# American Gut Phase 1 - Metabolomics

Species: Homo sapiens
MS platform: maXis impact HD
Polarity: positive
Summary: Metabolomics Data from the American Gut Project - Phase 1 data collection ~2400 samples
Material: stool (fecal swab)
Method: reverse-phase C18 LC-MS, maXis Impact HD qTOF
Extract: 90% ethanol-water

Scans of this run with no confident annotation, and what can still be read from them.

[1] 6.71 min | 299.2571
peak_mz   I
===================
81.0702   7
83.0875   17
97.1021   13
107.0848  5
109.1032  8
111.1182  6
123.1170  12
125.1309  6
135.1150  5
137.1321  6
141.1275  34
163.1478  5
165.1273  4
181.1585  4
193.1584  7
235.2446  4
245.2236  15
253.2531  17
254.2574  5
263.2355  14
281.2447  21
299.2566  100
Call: Composition C18H35O3+; not identified further. This scan alone may not settle the call.

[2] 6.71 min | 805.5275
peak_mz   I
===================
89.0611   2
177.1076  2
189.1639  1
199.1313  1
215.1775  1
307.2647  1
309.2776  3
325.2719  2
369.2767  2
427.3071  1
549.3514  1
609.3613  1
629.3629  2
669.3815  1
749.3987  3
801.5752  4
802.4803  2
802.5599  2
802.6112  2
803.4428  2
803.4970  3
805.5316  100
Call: No formula scored well. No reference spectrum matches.

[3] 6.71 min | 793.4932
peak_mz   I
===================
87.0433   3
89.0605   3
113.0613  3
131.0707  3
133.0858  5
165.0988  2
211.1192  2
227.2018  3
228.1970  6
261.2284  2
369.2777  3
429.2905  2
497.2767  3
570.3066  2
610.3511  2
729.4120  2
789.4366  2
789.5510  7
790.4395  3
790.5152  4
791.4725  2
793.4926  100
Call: Composition C38H74NaO15+; not identified further. This ion alone may not settle the call.

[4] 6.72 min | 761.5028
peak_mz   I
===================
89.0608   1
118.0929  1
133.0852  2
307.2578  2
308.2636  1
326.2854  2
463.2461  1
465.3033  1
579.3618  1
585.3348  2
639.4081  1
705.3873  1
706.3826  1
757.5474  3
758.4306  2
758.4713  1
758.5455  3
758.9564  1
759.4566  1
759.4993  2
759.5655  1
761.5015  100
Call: Tentative composition C40H73O13+. This scan alone may not settle the call.

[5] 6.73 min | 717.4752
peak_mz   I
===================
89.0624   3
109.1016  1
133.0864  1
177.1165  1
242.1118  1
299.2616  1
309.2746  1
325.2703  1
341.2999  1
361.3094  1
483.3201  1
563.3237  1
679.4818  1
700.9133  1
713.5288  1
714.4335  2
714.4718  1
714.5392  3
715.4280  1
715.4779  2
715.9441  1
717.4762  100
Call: Tentative composition C38H69O12+. This scan alone may not settle the call.

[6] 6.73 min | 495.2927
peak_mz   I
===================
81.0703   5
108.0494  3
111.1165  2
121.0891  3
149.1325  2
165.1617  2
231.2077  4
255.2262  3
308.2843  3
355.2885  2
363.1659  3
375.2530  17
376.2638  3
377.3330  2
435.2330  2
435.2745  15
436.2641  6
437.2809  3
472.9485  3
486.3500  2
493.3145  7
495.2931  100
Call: Tentative composition C25H44NaO8+.

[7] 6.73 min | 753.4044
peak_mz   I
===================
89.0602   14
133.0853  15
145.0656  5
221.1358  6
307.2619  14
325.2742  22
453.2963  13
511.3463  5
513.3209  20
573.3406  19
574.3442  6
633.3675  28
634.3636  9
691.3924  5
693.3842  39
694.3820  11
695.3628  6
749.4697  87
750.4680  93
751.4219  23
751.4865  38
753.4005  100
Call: Losses from the precursor: C2H4O2 to 693.3842, C6H12O6 to 573.3406. Low-mass fragments fit 89.0602 C4H9O2+. No formula scored well. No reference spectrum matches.

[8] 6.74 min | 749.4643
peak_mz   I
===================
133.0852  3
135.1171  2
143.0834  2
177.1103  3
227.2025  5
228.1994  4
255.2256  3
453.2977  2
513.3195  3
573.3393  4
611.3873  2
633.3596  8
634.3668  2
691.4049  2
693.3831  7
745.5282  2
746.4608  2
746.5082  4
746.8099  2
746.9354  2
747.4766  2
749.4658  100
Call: Composition C36H70NaO14+; not identified further. This ion alone may not settle the call.

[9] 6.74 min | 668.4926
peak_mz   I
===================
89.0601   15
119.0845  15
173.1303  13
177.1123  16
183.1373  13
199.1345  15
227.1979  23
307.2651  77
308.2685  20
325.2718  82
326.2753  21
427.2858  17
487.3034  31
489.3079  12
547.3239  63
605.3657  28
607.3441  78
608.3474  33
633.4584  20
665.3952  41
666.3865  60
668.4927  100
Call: Low-mass fragments fit 119.0845 C9H11+, 89.0601 C4H9O2+. No formula scored well. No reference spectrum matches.

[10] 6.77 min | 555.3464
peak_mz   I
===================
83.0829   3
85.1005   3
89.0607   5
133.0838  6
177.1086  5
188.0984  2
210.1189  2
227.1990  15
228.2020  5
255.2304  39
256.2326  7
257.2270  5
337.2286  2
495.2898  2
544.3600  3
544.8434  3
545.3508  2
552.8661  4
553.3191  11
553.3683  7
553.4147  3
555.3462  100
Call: Low-mass fragments fit 85.1005 C6H13+. No formula scored well. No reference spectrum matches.

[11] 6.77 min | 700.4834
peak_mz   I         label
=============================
80.0566   5
87.0459   23
90.0670   5
133.0844  6
151.1481  5         C11H19+
159.1160  8         C12H15+
177.1122  14        C8H17O4+
184.0756  16        C12H10NO+
221.1462  7
227.2002  100       C14H27O2+
228.2034  15
359.2709  5         C27H35+
517.2975  10
540.8126  5
577.3337  6
581.3947  5
697.3785  40
697.4548  11
697.9270  5
698.3777  17
698.4405  8
700.4832  95        precursor
Call: [M+NH4]+ of C34H66O13; a weak lead is CCCCCCCCCCCC(=O)OCCOCCOCCOCCOCCOCCOCCOCCOCCOCCOC(C)=O or something close to it. This scan alone may not settle the call. (p = 0.69).
Possible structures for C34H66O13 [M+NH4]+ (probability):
- 0.69 CCCCCCCCCCCC(=O)OCCOCCOCCOCCOCCOCCOCCOCCOCCOCCOC(C)=O
- 0.03 CCCCCCCCCCCC(=O)OCCOCCOCCOCCOCCOCCOCCOCCOCCOCCC(=O)OC
- 0.28 other

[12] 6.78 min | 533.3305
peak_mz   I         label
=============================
89.0597   7         C4H9O2+
133.0854  7         C6H13O3+
134.0866  2
177.1105  2
188.1025  2
210.1134  2
211.2083  2
227.1993  4         C14H27O2+
232.1257  1
255.2321  53        C16H31O2+
256.2349  7
276.1561  2
299.2556  1
325.2697  2
359.2434  1
360.2152  1
475.2943  1
522.8494  2
530.8514  5
531.3618  12
531.3852  14
533.3318  100       precursor
Call: Tentative composition C27H49O10+. This spectrum alone may not be enough to confirm it. (p = 0.59)

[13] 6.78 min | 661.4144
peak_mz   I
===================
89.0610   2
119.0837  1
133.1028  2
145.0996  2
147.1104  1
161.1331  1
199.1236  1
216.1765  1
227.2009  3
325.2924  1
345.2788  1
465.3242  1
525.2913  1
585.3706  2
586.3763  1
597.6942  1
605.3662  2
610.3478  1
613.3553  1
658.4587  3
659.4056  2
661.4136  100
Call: Tentative composition C34H61O12+. This scan alone may not settle the call.

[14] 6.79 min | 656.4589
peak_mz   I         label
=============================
87.0446   29        C4H7O2+
89.0609   5
131.0732  6
133.0866  11        C6H13O3+
159.1149  4
161.1325  3
171.1429  3
177.1068  4
187.1480  5         C14H19+
224.0693  3
227.2003  100       C14H27O2+
228.2018  15
339.2478  4
352.2520  3
357.2764  3
448.7201  3
639.4141  3
653.3755  10
653.4247  5
654.3707  3
654.4297  6
656.4584  96        precursor
Call: [M+NH4]+ of C32H62O12; probably CCCCCCCCCCCC(=O)OCCOCCOCCOCCOCCOCCOCCOCCOCCOC(C)=O or a near isomer. Class: Fatty Acyls. (p = 0.76).
Possible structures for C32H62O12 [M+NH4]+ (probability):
- 0.76 CCCCCCCCCCCC(=O)OCCOCCOCCOCCOCCOCCOCCOCCOCCOC(C)=O
- 0.24 other

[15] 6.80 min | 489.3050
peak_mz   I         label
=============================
89.0607   10
95.0875   3
109.1009  1
133.0862  8         C6H13O3+
175.0929  1
177.1118  6         C8H17O4+
188.1040  1
210.1179  1
211.2039  6
255.1839  1
255.2307  84        C16H31O2+
256.2346  12
257.2387  1
265.1624  2
307.2659  2
373.2110  1
413.2913  3
478.8136  1
486.2986  1
486.8376  1
487.3613  14
489.3045  100       precursor
Call: Tentative composition C25H45O9+. This spectrum alone may not be enough to confirm it. (p = 0.66)
